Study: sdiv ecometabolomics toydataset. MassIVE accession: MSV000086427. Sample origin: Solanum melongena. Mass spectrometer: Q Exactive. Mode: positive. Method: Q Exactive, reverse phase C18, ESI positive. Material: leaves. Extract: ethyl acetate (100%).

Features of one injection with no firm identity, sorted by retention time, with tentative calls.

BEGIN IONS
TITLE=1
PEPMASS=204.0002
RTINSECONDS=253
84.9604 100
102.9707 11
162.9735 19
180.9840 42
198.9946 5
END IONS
Likely inorganic or metal-containing ion.

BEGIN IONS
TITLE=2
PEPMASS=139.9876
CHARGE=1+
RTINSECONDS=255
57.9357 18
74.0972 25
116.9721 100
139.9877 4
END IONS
Likely inorganic or metal-containing ion. This scan alone may not settle the call.

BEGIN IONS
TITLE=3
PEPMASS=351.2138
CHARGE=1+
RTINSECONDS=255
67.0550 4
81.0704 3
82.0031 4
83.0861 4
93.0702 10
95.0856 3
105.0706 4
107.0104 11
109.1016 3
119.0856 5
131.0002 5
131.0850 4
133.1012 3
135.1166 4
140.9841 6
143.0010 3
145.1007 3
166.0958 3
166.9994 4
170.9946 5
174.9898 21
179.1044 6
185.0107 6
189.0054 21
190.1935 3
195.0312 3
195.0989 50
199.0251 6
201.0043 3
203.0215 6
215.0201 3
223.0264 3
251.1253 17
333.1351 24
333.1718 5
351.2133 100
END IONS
Small ions: 133.1012 C10H13+, 119.0856 C9H11+, 109.1016 C8H13+, 105.0706 C8H9+, 95.0856 C7H11+, 93.0702 C7H9+, 83.0861 C6H11+, 81.0704 C6H9+, 67.0550 C5H7+. No confident formula. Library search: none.

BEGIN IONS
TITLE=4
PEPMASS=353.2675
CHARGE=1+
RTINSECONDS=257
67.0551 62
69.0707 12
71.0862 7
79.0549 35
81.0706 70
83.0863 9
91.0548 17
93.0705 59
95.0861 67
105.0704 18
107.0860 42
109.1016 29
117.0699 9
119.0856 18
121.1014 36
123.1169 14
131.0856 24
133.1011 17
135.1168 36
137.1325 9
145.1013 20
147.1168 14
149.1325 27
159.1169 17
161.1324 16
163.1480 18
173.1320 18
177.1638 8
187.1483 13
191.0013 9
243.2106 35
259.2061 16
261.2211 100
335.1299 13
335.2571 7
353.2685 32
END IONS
Composition C21H37O4+; not identified further.
Peak formulas, by exact mass: 67.0551 C5H7+; 69.0707 C5H9+; 71.0862 C5H11+; 79.0549 C6H7+; 81.0706 C6H9+; 83.0863 C6H11+; 91.0548 C7H7+; 93.0705 C7H9+; 95.0861 C7H11+; 105.0704 C8H9+; 107.0860 C8H11+; 109.1016 C8H13+; 117.0699 C9H9+; 119.0856 C9H11+; 121.1014 C9H13+; 123.1169 C9H15+; 131.0856 C10H11+; 133.1011 C10H13+; 135.1168 C10H15+; 137.1325 C10H17+; 145.1013 C11H13+; 147.1168 C11H15+; 149.1325 C11H17+; 159.1169 C12H15+; 161.1324 C12H17+; 163.1480 C12H19+; 177.1638 C13H21+; 187.1483 C14H19+; 259.2061 C18H27O+; 353.2685 precursor

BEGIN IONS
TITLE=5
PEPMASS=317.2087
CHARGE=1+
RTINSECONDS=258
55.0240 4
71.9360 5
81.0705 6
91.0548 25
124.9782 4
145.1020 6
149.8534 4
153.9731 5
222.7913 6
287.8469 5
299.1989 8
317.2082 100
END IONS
C18H30NaO3+; most likely C18H30O3 as [M+Na]+. No structure assigned.
Peak formulas, by exact mass: 81.0705 C6H9+; 91.0548 C7H7+; 145.1020 C11H13+; 299.1989 C18H28NaO2+; 317.2082 precursor

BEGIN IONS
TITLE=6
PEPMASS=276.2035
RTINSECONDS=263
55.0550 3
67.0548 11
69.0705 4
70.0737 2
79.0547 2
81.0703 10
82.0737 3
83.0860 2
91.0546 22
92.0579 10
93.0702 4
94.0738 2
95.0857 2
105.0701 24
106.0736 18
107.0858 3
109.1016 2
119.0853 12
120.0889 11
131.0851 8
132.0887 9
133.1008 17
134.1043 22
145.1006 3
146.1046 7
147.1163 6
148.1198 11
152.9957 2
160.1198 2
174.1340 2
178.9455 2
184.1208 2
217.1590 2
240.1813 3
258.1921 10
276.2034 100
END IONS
Tentative composition C18H27O2+. What was isolated is the M+1 isotope of that ion.

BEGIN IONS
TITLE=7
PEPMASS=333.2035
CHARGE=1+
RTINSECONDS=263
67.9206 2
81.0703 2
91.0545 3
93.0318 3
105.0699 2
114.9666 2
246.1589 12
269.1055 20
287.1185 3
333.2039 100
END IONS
Tentative composition C18H30NaO4+. This scan alone may not settle the call.

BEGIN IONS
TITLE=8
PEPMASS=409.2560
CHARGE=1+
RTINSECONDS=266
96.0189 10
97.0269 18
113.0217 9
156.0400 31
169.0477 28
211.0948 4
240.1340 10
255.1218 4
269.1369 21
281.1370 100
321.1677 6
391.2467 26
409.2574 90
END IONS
Tentative composition C21H38NaO6+.
Peak formulas, by exact mass: 97.0269 C3H6NaO2+; 113.0217 C3H6NaO3+; 169.0477 C6H10NaO4+; 211.0948 C9H16NaO4+; 255.1218 C11H20NaO5+; 269.1369 C12H22NaO5+; 281.1370 C13H22NaO5+; 321.1677 C16H26NaO5+; 391.2467 C21H36NaO5+; 409.2574 precursor

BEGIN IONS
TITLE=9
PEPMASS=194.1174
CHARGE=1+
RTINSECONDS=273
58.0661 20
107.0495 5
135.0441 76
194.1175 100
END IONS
C11H16NO2+; most likely C11H16NO2 as [M]+. No structure assigned.
Ranked candidates for C11H16NO2 [M]+: (4-carboxyphenyl)methyl-trimethylazanium, C[N+](C)(C)Cc1ccc(C(=O)O)cc1 0.57; (3-carboxyphenyl)methyl-trimethylazanium, C[N+](C)(C)Cc1cccc(C(=O)O)c1 0.06; none of these 0.37
Peak formulas, by exact mass: 58.0661 C3H8N+; 107.0495 C7H7O+; 135.0441 C8H7O2+; 194.1175 precursor

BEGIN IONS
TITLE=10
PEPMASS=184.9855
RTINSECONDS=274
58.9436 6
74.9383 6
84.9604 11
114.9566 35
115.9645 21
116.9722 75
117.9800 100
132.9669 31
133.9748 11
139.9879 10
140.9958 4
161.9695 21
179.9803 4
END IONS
Likely inorganic or metal-containing ion.

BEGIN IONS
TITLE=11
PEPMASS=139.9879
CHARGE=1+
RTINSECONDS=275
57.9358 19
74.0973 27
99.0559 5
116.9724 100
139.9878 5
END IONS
Likely inorganic or metal-containing ion. This scan alone may not settle the call.

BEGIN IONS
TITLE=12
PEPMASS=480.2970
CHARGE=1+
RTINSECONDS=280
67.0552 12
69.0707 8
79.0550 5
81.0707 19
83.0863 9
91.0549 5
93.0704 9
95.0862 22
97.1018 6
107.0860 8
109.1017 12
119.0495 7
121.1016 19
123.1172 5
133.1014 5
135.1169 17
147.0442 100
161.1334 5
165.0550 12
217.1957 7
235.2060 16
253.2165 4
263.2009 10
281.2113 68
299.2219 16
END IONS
Tentative composition C26H42NO7+. This scan alone may not settle the call.
Peak formulas, by exact mass: 67.0552 C5H7+; 69.0707 C5H9+; 79.0550 C6H7+; 81.0707 C6H9+; 83.0863 C6H11+; 91.0549 C7H7+; 93.0704 C7H9+; 95.0862 C7H11+; 97.1018 C7H13+; 107.0860 C8H11+; 109.1017 C8H13+; 119.0495 C8H7O+; 121.1016 C9H13+; 123.1172 C9H15+; 133.1014 C10H13+; 135.1169 C10H15+; 147.0442 C9H7O2+; 161.1334 C12H17+; 165.0550 C9H9O3+; 217.1957 C16H25+; 235.2060 C16H27O+; 253.2165 C16H29O2+; 263.2009 C17H27O2+; 281.2113 C17H29O3+; 299.2219 C17H31O4+

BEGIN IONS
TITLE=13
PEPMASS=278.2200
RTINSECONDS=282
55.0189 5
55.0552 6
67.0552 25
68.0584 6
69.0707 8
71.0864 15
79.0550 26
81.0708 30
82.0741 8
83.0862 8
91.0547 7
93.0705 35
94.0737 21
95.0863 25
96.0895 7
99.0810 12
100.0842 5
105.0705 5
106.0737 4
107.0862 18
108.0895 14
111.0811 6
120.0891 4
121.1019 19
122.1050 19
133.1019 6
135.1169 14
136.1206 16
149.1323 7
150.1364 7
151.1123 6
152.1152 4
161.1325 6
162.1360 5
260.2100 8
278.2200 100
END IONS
Composition C18H29O2+; not identified further. What was isolated is the M+1 isotope of that ion.

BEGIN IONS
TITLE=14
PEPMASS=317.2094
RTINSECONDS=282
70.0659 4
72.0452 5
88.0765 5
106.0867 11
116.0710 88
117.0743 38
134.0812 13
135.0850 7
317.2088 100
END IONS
Composition C18H30NaO3+; not identified further. Another ion of the same compound would help confirm this. Much of the strong signal is not assigned to this ion.

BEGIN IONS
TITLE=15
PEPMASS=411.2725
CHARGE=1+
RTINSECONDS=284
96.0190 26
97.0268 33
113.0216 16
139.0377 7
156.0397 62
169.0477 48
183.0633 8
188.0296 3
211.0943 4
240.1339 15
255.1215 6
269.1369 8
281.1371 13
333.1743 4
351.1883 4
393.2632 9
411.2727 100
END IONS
C21H40NaO6+; most likely C21H40O6 as [M+Na]+. No structure assigned.
Peak formulas, by exact mass: 97.0268 C3H6NaO2+; 113.0216 C3H6NaO3+; 139.0377 C5H8NaO3+; 169.0477 C6H10NaO4+; 183.0633 C7H12NaO4+; 211.0943 C9H16NaO4+; 255.1215 C11H20NaO5+; 269.1369 C12H22NaO5+; 281.1371 C13H22NaO5+; 393.2632 C21H38NaO5+; 411.2727 precursor
